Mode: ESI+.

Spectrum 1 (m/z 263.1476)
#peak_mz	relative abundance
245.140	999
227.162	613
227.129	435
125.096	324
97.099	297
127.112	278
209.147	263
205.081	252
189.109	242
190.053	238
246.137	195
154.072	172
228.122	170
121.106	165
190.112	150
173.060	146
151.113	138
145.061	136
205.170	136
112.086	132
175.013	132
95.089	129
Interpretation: Composition C12H23O6+; not identified further. This scan alone may not settle the call. Some main peaks are unassigned, so the spectrum may be mixed. tR 3.1 min.

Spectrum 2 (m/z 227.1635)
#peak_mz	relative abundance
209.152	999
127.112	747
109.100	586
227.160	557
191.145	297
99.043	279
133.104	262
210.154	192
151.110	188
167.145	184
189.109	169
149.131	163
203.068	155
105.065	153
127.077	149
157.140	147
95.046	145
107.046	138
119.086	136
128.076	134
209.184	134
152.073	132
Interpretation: Tentative formulas, best first: C13H23O3+ 0.89. Under C13H23O3+: fragments: 209.152 C13H21O2+, 151.110 C10H15O+, 149.131 C11H17+, 127.112 C8H15O+, 119.086 C9H11+, 109.100 C8H13+, 99.043 C5H7O2+. tR 3.2 min.

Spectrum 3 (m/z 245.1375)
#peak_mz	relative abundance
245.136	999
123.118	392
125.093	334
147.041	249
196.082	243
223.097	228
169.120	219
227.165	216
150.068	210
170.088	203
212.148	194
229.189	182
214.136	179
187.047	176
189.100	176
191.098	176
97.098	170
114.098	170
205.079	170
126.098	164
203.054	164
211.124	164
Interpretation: Tentative composition C12H21O5+. This scan alone may not settle the call. Some main peaks are unassigned, so the spectrum may be mixed. tR 3.2 min.

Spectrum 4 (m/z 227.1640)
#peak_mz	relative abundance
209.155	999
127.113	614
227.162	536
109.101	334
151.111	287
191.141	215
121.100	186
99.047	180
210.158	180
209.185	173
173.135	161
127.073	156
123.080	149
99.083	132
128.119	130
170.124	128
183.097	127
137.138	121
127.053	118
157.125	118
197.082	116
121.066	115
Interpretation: By mass alone: 109.101 C8H13+. tR 3.2 min.

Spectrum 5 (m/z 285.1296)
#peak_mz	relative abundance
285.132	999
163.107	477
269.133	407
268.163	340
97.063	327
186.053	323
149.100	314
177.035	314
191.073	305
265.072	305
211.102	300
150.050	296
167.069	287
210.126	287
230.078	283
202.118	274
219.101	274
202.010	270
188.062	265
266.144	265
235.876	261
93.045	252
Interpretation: Tentative composition C12H22NaO6+. This ion alone may not settle the call. Some main peaks are unassigned, so the spectrum may be mixed. tR 3.1 min.

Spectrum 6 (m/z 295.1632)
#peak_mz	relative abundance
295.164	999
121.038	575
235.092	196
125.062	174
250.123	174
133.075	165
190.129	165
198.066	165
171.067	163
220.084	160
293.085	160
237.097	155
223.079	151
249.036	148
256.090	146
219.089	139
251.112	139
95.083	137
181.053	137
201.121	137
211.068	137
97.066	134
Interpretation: Tentative composition C15H23N2O4+. This scan alone may not settle the call. Some main peaks are unassigned, so the spectrum may be mixed. tR 3.4 min.

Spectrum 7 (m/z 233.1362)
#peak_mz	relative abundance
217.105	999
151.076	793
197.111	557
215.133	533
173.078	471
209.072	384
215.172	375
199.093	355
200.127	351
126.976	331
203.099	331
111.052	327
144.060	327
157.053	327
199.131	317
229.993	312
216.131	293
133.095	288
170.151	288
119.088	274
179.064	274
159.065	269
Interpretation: Tentative composition C11H21O5+. This scan alone may not settle the call. Some main peaks are unassigned, so the spectrum may be mixed. tR 3.3 min.

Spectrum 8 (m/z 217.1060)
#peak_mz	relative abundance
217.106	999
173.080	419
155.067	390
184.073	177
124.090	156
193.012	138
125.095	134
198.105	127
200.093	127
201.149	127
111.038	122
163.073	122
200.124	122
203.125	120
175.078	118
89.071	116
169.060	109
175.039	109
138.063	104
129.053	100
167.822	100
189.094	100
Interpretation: Precursor loses 3 H2O to 163.073. By mass alone: 89.071 C3H9N2O+. tR 3.2 min.

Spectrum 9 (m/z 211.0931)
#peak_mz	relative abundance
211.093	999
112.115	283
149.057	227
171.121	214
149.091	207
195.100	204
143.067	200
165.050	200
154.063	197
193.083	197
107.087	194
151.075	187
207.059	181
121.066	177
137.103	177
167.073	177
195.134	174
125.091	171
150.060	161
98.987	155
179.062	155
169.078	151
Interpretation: Composition C9H16NaO4+; not identified further. This ion alone may not settle the call. Some main peaks are unassigned, so the spectrum may be mixed. tR 3.3 min.

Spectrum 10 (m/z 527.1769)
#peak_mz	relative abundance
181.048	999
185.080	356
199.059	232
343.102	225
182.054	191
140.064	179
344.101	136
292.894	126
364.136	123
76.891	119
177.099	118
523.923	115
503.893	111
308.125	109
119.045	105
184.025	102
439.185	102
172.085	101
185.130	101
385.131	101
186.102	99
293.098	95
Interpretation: Composition C24H31O13+; not identified further. This scan alone may not settle the call. (p = 0.93). tR 3.4 min.
Peaks: 385.131 = C14H25O12+ | 364.136 = C15H24O10+• | 344.101 = C22H16O4+• | 343.102 = C15H19O9+ | 308.125 = C16H20O6+• | 199.059 = C9H11O5+ | 185.080 = C9H13O4+ | 181.048 = C9H9O4+

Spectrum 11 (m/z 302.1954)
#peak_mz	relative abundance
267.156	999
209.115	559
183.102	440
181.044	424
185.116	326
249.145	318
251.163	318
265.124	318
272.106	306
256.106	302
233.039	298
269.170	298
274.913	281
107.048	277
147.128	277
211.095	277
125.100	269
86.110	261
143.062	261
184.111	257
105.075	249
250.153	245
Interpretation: Tentative composition C15H28NO5+. Some main peaks are unassigned, so the spectrum may be mixed. tR 3.3 min.

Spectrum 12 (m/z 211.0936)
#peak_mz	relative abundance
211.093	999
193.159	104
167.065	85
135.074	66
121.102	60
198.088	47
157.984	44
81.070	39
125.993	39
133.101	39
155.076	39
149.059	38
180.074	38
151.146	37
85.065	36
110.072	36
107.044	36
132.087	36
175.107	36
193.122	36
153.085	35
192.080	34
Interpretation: Composition C9H16NaO4+; not identified further. This ion alone may not settle the call. tR 3.3 min.

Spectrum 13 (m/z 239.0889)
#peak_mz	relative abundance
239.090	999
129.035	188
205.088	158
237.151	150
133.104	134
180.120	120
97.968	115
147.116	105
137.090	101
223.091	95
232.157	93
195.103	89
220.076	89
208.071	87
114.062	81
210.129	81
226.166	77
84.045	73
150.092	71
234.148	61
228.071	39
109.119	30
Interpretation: No confident match or formula. tR 3.4 min.

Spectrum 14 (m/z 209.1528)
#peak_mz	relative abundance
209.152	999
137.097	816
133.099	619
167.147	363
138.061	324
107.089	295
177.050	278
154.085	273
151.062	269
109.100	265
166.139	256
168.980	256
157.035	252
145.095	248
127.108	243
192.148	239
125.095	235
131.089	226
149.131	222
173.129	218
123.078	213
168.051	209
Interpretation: Composition C13H21O2+; not identified further. Some main peaks are unassigned, so the spectrum may be mixed. tR 3.2 min.

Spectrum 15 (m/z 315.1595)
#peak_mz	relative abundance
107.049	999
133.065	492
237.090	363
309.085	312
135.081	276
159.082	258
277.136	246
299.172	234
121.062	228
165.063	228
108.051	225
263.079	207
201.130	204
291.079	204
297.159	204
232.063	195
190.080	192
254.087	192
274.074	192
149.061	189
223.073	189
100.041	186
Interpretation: Tentative composition C19H23O4+. Some main peaks are unassigned, so the spectrum may be mixed. tR 3.4 min.

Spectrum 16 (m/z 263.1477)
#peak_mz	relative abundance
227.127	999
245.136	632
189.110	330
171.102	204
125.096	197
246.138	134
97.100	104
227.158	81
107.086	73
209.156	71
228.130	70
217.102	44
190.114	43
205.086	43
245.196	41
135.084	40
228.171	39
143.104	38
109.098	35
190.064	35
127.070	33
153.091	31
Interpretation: A weak lead: MG 9:1;O2, C12H22O6, [M+H]+. This scan alone may not settle the call. (p = 0.53). tR 3.2 min.
Peaks: 245.136 = C12H21O5+ (H2O lost) | 227.127 = C12H19O4+ (2 H2O lost) | 171.102 = C9H15O3+ (C3H8O3 lost) | 125.096 = C8H13O+ | 107.086 = C8H11+ | 97.100 = C7H13+

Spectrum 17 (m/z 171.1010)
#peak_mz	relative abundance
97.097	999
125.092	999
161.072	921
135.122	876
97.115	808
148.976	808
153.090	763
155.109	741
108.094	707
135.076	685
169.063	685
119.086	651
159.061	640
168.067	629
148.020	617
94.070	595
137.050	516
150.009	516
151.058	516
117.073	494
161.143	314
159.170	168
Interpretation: Tentative composition C9H15O3+. Some main peaks are unassigned, so the spectrum may be mixed. tR 3.3 min.

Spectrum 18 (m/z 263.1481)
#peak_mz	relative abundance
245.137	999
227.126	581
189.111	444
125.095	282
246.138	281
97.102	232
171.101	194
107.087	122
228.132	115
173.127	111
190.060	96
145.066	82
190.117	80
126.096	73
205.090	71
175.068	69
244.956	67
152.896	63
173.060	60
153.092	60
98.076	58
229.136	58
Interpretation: A weak lead: MG 9:1;O2, C12H22O6, [M+H]+. This scan alone may not settle the call. (p = 0.53). tR 3.2 min.
Peaks: 245.137 = C12H21O5+ (H2O lost) | 227.126 = C12H19O4+ (2 H2O lost) | 189.111 = C9H17O4+ (C3H6O2 lost) | 171.101 = C9H15O3+ (C3H8O3 lost) | 125.095 = C8H13O+ | 97.102 = C7H13+

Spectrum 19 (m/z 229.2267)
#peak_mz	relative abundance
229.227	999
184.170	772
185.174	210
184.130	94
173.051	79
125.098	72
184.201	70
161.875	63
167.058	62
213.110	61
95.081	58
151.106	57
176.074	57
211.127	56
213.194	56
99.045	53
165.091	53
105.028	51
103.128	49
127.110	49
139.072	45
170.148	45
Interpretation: Tentative composition C13H29N2O+. (p = 0.57). tR 3.4 min.
Structure candidates for C13H28N2O [M+H]+, most likely first: 15% N-[3-(dimethylamino)propyl]octanamide, CCCCCCCC(=O)NCCCN(C)C | 10% N-[2-(dimethylamino)ethyl]nonanamide, CCCCCCCCC(=O)NCCN(C)C | 8% N-[3-(ethylamino)propyl]octanamide, CCCCCCCC(=O)NCCCNCC | 67% not listed
Peaks: 229.227 = precursor | 213.194 = C12H25N2O+ (CH4 lost) | 184.170 = C11H22NO+ (C2H7N lost)

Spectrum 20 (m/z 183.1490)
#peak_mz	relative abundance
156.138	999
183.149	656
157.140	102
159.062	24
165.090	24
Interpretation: Composition C10H19N2O+; not identified further. This scan alone may not settle the call. (p = 0.95). tR 3.5 min.
Peaks: 183.149 = precursor | 156.138 = C9H18NO+ (HCN lost)

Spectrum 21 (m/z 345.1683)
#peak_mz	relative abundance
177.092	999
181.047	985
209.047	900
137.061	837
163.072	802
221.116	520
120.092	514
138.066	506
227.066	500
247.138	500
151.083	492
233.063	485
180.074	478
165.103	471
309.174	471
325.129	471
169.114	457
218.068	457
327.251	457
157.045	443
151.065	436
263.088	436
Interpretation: Composition C20H25O5+; not identified further. This scan alone may not settle the call. Some main peaks are unassigned, so the spectrum may be mixed. tR 3.2 min.

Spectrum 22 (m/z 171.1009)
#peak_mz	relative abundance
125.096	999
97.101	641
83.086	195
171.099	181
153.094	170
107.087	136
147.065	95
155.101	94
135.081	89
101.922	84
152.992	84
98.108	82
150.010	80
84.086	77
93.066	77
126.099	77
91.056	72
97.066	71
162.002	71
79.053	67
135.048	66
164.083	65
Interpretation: Composition C9H15O3+; not identified further. This scan alone may not settle the call. (p = 0.98). tR 3.3 min.
Peaks: 125.096 = C8H13O+ (CH2O2 lost) | 97.101 = C7H13+ (C2H2O3 lost) | 83.086 = C6H11+ (C3H4O3 lost)

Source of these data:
Organism: Homo sapiens
Mass spectrometer: maXis
Clinical group: healthy
Method: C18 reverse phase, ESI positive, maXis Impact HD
Extract: ethanol-water (1:1)
Material: skin swab, index finger
Data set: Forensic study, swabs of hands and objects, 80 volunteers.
